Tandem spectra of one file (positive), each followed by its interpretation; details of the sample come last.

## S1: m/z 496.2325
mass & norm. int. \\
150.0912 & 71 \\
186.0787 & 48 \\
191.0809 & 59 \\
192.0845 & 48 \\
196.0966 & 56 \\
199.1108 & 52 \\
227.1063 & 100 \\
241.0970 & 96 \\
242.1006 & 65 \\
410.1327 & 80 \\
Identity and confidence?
Ion formula probably C28H34NO7+. This scan alone may not settle the call. Estimated probability 0.80. Eluted at 5.7 min.
Peak assignments: m/z 150.0912 C9H12NO+; m/z 196.0966 C10H14NO3+; m/z 199.1108 C14H15O+; m/z 227.1063 C15H15O2+
Structure candidates for C28H33NO7 [M+H]+, most likely first: Cytochalasine, CC1CC=CC2C3OC3(C)C(C)C3C(Cc4ccccc4)NC(=O)C23OC(=O)OC=CC(C)(O)C1=O: 20%; Phenochalasin A, CC1=CC2C=CCC(C)C(=O)C(C)(O)C=COC(=O)OC23C(=O)NC(Cc2ccc(O)cc2)C3C1C: 6%; something else: 74%

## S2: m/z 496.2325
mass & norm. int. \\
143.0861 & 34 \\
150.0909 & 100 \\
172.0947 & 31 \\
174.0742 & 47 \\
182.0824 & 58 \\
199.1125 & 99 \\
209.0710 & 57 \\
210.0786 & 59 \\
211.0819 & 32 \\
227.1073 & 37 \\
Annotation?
Ion formula probably C28H34NO7+. This scan alone may not settle the call. Estimated probability 0.75. Eluted at 5.7 min.
Peak assignments: m/z 143.0861 C11H11+; m/z 150.0909 C9H12NO+; m/z 199.1125 C14H15O+; m/z 211.0819 C7H15O7+; m/z 227.1073 C15H15O2+

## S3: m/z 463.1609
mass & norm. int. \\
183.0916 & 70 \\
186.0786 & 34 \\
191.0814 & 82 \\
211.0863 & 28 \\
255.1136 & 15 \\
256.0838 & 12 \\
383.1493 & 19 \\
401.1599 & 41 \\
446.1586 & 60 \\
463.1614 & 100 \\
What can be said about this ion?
Likely formula C24H22N4O6 ([M+H]+, ion C24H23N4O6+). Estimated probability 0.81. Eluted at 5.7 min.
Peak assignments: m/z 183.0916 C12H11N2+; m/z 186.0786 C11H10N2O+•; m/z 191.0814 C10H11N2O2+; m/z 211.0863 C13H11N2O+; m/z 255.1136 C15H15N2O2+; m/z 256.0838 C14H12N2O3+•; m/z 401.1599 C23H21N4O3+ (loss of CH2O3); m/z 446.1586 C24H22N4O5+•; m/z 463.1614 C24H23N4O6+ (precursor)
Structure candidates for C24H22N4O6 [M+H]+, most likely first: CC(O)c1nc2ccccc2c(=O)n1C1CC2(OC1=O)c1ccccc1N1C(=O)C(C)N(O)C12 (in silico): 18%; something else: 82%

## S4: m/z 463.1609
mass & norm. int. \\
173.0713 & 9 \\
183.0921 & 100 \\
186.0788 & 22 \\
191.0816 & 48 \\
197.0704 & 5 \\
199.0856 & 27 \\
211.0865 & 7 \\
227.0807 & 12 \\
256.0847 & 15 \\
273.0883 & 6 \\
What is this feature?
Likely formula C24H22N4O6 ([M+H]+, ion C24H23N4O6+). Estimated probability 0.81. Eluted at 5.7 min.
Peak assignments: m/z 173.0713 C10H9N2O+; m/z 183.0921 C12H11N2+; m/z 186.0788 C11H10N2O+•; m/z 191.0816 C10H11N2O2+; m/z 197.0704 C12H9N2O+; m/z 199.0856 C12H11N2O+; m/z 211.0865 C13H11N2O+; m/z 227.0807 C13H11N2O2+; m/z 256.0847 C14H12N2O3+•
Structure candidates for C24H22N4O6 [M+H]+, most likely first: CC(O)c1nc2ccccc2c(=O)n1C1CC2(OC1=O)c1ccccc1N1C(=O)C(C)N(O)C12 (in silico): 18%; something else: 82%

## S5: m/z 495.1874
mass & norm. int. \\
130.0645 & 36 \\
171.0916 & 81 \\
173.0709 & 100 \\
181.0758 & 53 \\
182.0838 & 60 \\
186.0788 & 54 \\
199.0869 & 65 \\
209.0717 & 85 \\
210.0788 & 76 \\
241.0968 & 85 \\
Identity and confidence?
Probably not a sample metabolite as such: calcium adduct ion, CaC15H38N3O10Cl+. Estimated probability 0.53. Eluted at 5.7 min.

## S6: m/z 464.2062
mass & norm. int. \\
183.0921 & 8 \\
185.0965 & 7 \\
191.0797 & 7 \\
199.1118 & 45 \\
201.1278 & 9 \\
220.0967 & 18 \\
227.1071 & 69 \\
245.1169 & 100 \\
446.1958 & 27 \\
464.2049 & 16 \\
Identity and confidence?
Likely formula C27H29NO6 ([M+H]+, ion C27H30NO6+). Estimated probability 0.83. Eluted at 5.7 min.
Peak assignments: m/z 185.0965 C13H13O+; m/z 199.1118 C14H15O+; m/z 201.1278 C14H17O+; m/z 220.0967 C12H14NO3+; m/z 227.1071 C15H15O2+; m/z 245.1169 C15H17O3+; m/z 446.1958 C27H28NO5+ (loss of H2O); m/z 464.2049 C27H30NO6+ (precursor)

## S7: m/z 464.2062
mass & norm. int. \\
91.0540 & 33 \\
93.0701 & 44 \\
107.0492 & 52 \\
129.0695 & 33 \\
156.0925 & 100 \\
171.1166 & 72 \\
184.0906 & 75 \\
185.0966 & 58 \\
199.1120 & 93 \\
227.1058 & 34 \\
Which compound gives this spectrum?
Ion formula probably C27H30NO6+. Estimated probability 0.84. Eluted at 5.7 min.
Peak assignments: m/z 91.0540 C7H7+; m/z 93.0701 C7H9+; m/z 107.0492 C7H7O+; m/z 129.0695 C10H9+; m/z 156.0925 C12H12+•; m/z 171.1166 C13H15+; m/z 185.0966 C13H13O+; m/z 199.1120 C14H15O+; m/z 227.1058 C15H15O2+

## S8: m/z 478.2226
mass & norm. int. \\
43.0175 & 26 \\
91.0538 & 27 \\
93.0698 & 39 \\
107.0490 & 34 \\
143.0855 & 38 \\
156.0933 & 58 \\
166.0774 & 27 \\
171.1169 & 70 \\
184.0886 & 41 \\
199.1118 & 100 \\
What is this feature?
Ion formula probably C28H32NO6+. This scan alone may not settle the call. Estimated probability 0.70. Eluted at 5.8 min.
Peak assignments: m/z 43.0175 C2H3O+; m/z 91.0538 C7H7+; m/z 93.0698 C7H9+; m/z 107.0490 C7H7O+; m/z 143.0855 C11H11+; m/z 156.0933 C12H12+•; m/z 166.0774 C13H10+•; m/z 171.1169 C13H15+; m/z 184.0886 C13H12O+•; m/z 199.1118 C14H15O+

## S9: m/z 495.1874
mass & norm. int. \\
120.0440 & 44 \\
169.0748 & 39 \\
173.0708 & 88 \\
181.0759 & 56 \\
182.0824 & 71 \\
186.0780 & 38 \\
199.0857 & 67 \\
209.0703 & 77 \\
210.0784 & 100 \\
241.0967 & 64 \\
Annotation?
Probably not a sample metabolite as such: calcium adduct ion, CaC15H38N3O10Cl+. Estimated probability 0.53. Eluted at 5.8 min.

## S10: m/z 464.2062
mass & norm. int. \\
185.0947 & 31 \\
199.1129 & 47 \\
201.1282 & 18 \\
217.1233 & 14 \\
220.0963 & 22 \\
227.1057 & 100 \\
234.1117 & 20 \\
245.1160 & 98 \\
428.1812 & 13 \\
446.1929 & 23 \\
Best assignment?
Ion formula probably C27H30NO6+. This scan alone may not settle the call. Eluted at 5.8 min.

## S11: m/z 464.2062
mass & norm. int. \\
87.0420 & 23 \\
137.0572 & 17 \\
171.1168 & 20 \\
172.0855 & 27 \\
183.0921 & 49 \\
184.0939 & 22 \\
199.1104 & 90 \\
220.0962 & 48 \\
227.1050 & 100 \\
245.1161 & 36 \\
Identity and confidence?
Composition C27H30NO6+; not identified further. This scan alone may not settle the call. Eluted at 5.8 min.

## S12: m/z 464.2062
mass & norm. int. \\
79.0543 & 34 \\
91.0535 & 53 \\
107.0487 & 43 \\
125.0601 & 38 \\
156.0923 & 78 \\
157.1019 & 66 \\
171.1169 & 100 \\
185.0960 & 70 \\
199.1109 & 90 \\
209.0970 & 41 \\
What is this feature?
Likely formula C27H29NO6 ([M+H]+, ion C27H30NO6+). This scan alone may not settle the call. Estimated probability 0.80. Eluted at 5.8 min.
Peak assignments: m/z 79.0543 C6H7+; m/z 91.0535 C7H7+; m/z 107.0487 C7H7O+; m/z 125.0601 C7H9O2+; m/z 156.0923 C12H12+•; m/z 157.1019 C12H13+; m/z 171.1169 C13H15+; m/z 185.0960 C13H13O+; m/z 199.1109 C14H15O+

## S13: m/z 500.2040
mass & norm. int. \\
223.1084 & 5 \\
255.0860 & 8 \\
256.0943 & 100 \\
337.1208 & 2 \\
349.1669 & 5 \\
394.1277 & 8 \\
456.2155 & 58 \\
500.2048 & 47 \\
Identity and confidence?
Ion formula probably C28H31NNaO6+. Another ion of the same compound would help confirm this. Estimated probability 0.71. Eluted at 5.8 min.
Peak assignments: m/z 223.1084 C14H16NaO+; m/z 255.0860 C12H15O6+; m/z 256.0943 C13H15NNaO3+; m/z 394.1277 C22H20NO6+; m/z 456.2155 C27H31NNaO4+ (loss of CO2); m/z 500.2048 C28H31NNaO6+ (precursor)

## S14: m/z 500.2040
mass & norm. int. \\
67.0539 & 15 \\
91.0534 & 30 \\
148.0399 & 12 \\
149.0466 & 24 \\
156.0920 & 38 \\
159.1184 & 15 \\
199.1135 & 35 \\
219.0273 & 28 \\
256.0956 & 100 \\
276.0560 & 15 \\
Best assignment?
Ion formula probably C28H31NNaO6+. Another ion of the same compound would help confirm this. Eluted at 5.8 min.

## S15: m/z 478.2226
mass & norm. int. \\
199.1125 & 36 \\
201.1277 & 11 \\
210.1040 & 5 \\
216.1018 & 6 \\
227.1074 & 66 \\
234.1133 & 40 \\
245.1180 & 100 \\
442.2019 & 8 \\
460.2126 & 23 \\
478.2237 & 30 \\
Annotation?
Likely formula C28H31NO6 ([M+H]+, ion C28H32NO6+). Estimated probability 0.80. Eluted at 5.8 min.
Peak assignments: m/z 199.1125 C14H15O+; m/z 201.1277 C14H17O+; m/z 216.1018 C13H14NO2+; m/z 227.1074 C15H15O2+; m/z 234.1133 C13H16NO3+; m/z 245.1180 C15H17O3+; m/z 442.2019 C28H28NO4+ (loss of 2 H2O); m/z 460.2126 C28H30NO5+ (loss of H2O); m/z 478.2237 C28H32NO6+ (precursor)

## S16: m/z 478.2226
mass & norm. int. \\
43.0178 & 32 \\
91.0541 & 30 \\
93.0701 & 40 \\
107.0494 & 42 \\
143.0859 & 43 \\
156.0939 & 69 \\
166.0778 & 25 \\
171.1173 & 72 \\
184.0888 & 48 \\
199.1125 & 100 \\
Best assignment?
Ion formula probably C28H32NO6+. This scan alone may not settle the call. Estimated probability 0.71. Eluted at 5.8 min.
Peak assignments: m/z 43.0178 C2H3O+; m/z 91.0541 C7H7+; m/z 93.0701 C7H9+; m/z 107.0494 C7H7O+; m/z 143.0859 C11H11+; m/z 156.0939 C12H12+•; m/z 166.0778 C13H10+•; m/z 171.1173 C13H15+; m/z 184.0888 C13H12O+•; m/z 199.1125 C14H15O+

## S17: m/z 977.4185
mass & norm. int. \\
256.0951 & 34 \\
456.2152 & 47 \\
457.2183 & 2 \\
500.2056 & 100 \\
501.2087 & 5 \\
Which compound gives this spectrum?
Ion formula probably C56H62N2NaO12+. Estimated probability 0.64. Eluted at 5.8 min.
Peak assignments: m/z 256.0951 C13H15NNaO3+

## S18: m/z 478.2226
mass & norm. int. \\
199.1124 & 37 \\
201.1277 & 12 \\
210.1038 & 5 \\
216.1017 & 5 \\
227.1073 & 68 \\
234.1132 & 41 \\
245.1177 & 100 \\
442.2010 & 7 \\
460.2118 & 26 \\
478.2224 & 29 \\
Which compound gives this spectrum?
Likely formula C28H31NO6 ([M+H]+, ion C28H32NO6+). Estimated probability 0.80. Eluted at 5.8 min.
Peak assignments: m/z 199.1124 C14H15O+; m/z 201.1277 C14H17O+; m/z 216.1017 C13H14NO2+; m/z 227.1073 C15H15O2+; m/z 234.1132 C13H16NO3+; m/z 245.1177 C15H17O3+; m/z 442.2010 C28H28NO4+ (loss of 2 H2O); m/z 460.2118 C28H30NO5+ (loss of H2O); m/z 478.2224 C28H32NO6+ (precursor)

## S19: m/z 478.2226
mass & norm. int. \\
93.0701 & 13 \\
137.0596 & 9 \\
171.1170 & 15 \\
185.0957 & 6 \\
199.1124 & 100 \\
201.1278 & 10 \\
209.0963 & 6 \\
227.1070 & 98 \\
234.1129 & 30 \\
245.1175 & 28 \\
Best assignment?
Ion formula probably C28H32NO6+. Estimated probability 0.72. Eluted at 5.8 min.
Peak assignments: m/z 93.0701 C7H9+; m/z 137.0596 C8H9O2+; m/z 171.1170 C13H15+; m/z 185.0957 C13H13O+; m/z 199.1124 C14H15O+; m/z 201.1278 C14H17O+; m/z 209.0963 C15H13O+; m/z 227.1070 C15H15O2+; m/z 234.1129 C13H16NO3+; m/z 245.1175 C15H17O3+

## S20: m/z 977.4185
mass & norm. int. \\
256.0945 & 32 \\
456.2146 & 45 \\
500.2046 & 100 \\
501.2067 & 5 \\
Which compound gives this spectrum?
Ion formula probably C56H62N2NaO12+. Estimated probability 0.64. Eluted at 5.8 min.
Peak assignments: m/z 256.0945 C13H15NNaO3+; m/z 456.2146 C27H31NNaO4+; m/z 500.2046 C28H31NNaO6+

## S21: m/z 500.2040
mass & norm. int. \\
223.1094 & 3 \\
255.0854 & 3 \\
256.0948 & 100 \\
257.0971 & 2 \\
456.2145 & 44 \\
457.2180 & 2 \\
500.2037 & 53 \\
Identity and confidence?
Ion formula probably C28H31NNaO6+. Another ion of the same compound would help confirm this. Estimated probability 0.71. Eluted at 5.8 min.
Peak assignments: m/z 256.0948 C13H15NNaO3+; m/z 456.2145 C27H31NNaO4+ (loss of CO2); m/z 500.2037 C28H31NNaO6+ (precursor)

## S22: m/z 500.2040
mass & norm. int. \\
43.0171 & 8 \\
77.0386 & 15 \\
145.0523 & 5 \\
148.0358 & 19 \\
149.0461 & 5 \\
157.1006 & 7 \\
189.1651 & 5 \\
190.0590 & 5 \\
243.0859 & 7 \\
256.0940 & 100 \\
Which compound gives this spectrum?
Ion formula probably C28H31NNaO6+. Another ion of the same compound would help confirm this. Estimated probability 0.71. Eluted at 5.8 min.
Peak assignments: m/z 43.0171 C2H3O+; m/z 77.0386 C6H5+; m/z 157.1006 C12H13+; m/z 243.0859 C11H15O6+; m/z 256.0940 C13H15NNaO3+

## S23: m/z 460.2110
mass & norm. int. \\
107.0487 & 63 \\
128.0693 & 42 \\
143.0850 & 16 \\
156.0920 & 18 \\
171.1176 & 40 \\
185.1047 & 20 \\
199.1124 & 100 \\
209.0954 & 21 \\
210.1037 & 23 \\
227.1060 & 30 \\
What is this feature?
Ion formula probably C28H30NO5+. Another ion of the same compound would help confirm this. Estimated probability 0.65. Eluted at 5.8 min.
Peak assignments: m/z 107.0487 C7H7O+; m/z 143.0850 C11H11+; m/z 171.1176 C13H15+; m/z 199.1124 C14H15O+; m/z 209.0954 C15H13O+; m/z 210.1037 C15H14O+•; m/z 227.1060 C15H15O2+

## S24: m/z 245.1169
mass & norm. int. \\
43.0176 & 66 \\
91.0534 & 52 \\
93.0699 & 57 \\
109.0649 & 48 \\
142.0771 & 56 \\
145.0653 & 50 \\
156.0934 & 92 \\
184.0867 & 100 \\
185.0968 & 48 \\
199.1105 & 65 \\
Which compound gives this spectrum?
Composition C15H17O3+; not identified further. Estimated probability 1.00. Eluted at 5.8 min.
Peak assignments: m/z 43.0176 C2H3O+; m/z 91.0534 C7H7+; m/z 93.0699 C7H9+; m/z 109.0649 C7H9O+; m/z 142.0771 C11H10+•; m/z 145.0653 C10H9O+; m/z 156.0934 C12H12+•; m/z 185.0968 C13H13O+ (loss of C2H4O2)

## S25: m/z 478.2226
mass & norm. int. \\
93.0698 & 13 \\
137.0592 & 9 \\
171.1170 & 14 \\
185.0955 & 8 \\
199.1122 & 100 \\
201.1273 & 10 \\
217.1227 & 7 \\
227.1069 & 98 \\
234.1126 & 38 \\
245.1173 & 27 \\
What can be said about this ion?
Ion formula probably C28H32NO6+. Estimated probability 0.72. Eluted at 5.8 min.
Peak assignments: m/z 93.0698 C7H9+; m/z 137.0592 C8H9O2+; m/z 171.1170 C13H15+; m/z 185.0955 C13H13O+; m/z 199.1122 C14H15O+; m/z 201.1273 C14H17O+; m/z 217.1227 C14H17O2+; m/z 227.1069 C15H15O2+; m/z 234.1126 C13H16NO3+; m/z 245.1173 C15H17O3+

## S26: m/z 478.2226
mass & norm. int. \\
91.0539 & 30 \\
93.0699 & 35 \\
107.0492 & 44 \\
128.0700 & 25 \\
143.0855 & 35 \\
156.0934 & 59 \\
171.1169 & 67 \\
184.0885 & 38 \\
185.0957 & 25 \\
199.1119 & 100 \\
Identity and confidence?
Ion formula probably C28H32NO6+. This scan alone may not settle the call. Estimated probability 0.71. Eluted at 5.8 min.
Peak assignments: m/z 91.0539 C7H7+; m/z 93.0699 C7H9+; m/z 107.0492 C7H7O+; m/z 128.0700 C6H10NO2+; m/z 143.0855 C11H11+; m/z 156.0934 C12H12+•; m/z 171.1169 C13H15+; m/z 184.0885 C13H12O+•; m/z 185.0957 C13H13O+; m/z 199.1119 C14H15O+

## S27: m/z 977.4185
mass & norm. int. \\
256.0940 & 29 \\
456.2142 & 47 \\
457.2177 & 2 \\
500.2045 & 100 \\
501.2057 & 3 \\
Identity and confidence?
Ion formula probably C56H62N2NaO12+. Estimated probability 0.64. Eluted at 5.9 min.
Peak assignments: m/z 256.0940 C13H15NNaO3+; m/z 456.2142 C27H31NNaO4+; m/z 500.2045 C28H31NNaO6+

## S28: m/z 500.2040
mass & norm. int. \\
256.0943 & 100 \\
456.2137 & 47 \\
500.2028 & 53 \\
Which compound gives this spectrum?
Ion formula probably C28H31NNaO6+. Another ion of the same compound would help confirm this. Estimated probability 0.71. Eluted at 5.9 min.
Peak assignments: m/z 256.0943 C13H15NNaO3+; m/z 456.2137 C27H31NNaO4+ (loss of CO2); m/z 500.2028 C28H31NNaO6+ (precursor)

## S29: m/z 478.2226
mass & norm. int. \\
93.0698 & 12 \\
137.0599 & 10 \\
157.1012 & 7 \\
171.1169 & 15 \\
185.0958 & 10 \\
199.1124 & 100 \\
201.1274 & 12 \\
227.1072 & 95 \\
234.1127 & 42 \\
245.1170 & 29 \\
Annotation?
Ion formula probably C28H32NO6+. Estimated probability 0.72. Eluted at 5.9 min.
Peak assignments: m/z 93.0698 C7H9+; m/z 137.0599 C8H9O2+; m/z 157.1012 C12H13+; m/z 171.1169 C13H15+; m/z 185.0958 C13H13O+; m/z 199.1124 C14H15O+; m/z 201.1274 C14H17O+; m/z 227.1072 C15H15O2+; m/z 234.1127 C13H16NO3+; m/z 245.1170 C15H17O3+

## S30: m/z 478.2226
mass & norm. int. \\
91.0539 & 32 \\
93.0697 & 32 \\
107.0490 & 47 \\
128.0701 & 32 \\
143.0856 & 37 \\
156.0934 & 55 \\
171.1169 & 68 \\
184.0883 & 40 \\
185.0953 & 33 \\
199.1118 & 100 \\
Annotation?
Ion formula probably C28H32NO6+. This scan alone may not settle the call. Estimated probability 0.71. Eluted at 5.9 min.
Peak assignments: m/z 91.0539 C7H7+; m/z 93.0697 C7H9+; m/z 107.0490 C7H7O+; m/z 128.0701 C6H10NO2+; m/z 143.0856 C11H11+; m/z 156.0934 C12H12+•; m/z 171.1169 C13H15+; m/z 184.0883 C13H12O+•; m/z 185.0953 C13H13O+; m/z 199.1118 C14H15O+

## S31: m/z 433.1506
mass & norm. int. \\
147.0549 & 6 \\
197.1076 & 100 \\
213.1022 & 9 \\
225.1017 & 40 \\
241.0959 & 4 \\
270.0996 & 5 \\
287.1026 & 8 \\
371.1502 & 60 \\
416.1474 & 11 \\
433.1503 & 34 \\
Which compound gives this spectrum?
[M+H]+ of C23H20N4O5; best candidate, uncertain: Tryptoquivaline G, CC1(C)C(=O)N2c3ccccc3C3(CC(n4cnc5ccccc5c4=O)C(=O)O3)C2N1O. Estimated probability 0.67. Eluted at 5.9 min.
Peak assignments: m/z 147.0549 C8H7N2O+; m/z 197.1076 C13H13N2+; m/z 213.1022 C13H13N2O+; m/z 225.1017 C14H13N2O+; m/z 287.1026 C15H15N2O4+; m/z 371.1502 C22H19N4O2+ (loss of CH2O3); m/z 416.1474 C23H20N4O4+•; m/z 433.1503 C23H21N4O5+ (precursor)
Structure candidates, most likely first: Tryptoquivaline G, CC1(C)C(=O)N2c3ccccc3C3(CC(n4cnc5ccccc5c4=O)C(=O)O3)C2N1O as [M+H]+: 67%; CC1(C)C(=O)N2c3ccccc3C(O)(CC(C(=O)O)n3cnc4ccccc4c3=O)C2N1O as [M+H-H2O]+: 4%; something else: 29%

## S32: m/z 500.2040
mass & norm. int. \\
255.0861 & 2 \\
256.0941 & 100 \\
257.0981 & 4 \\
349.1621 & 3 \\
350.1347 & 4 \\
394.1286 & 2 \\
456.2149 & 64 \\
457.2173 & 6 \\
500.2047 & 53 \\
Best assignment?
Ion formula probably C28H31NNaO6+. Another ion of the same compound would help confirm this. Estimated probability 0.71. Eluted at 5.9 min.
Peak assignments: m/z 256.0941 C13H15NNaO3+; m/z 456.2149 C27H31NNaO4+ (loss of CO2); m/z 500.2047 C28H31NNaO6+ (precursor)

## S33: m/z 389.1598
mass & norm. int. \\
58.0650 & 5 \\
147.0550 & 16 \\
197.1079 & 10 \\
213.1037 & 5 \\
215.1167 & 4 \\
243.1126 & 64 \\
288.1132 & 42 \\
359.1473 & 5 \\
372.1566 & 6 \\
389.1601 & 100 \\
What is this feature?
Ion formula probably C22H21N4O3+. Estimated probability 0.55. Eluted at 5.9 min.
Peak assignments: m/z 58.0650 C3H8N+; m/z 147.0550 C8H7N2O+; m/z 197.1079 C13H13N2+; m/z 243.1126 C14H15N2O2+; m/z 288.1132 C18H14N3O+; m/z 389.1601 C22H21N4O3+ (precursor)

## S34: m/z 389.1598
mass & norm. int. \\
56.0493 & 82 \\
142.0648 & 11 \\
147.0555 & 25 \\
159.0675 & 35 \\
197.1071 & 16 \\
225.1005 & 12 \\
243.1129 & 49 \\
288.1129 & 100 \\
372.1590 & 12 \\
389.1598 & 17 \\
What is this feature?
Small ions: 142.0648 C10H8N+, 56.0493 C3H6N+. No formula scored well. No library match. Eluted at 5.9 min.

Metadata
Organism or sample type: Penicillium atrosanguineum
Acquired on: 6545 Q-TOF LC/MS
Preparation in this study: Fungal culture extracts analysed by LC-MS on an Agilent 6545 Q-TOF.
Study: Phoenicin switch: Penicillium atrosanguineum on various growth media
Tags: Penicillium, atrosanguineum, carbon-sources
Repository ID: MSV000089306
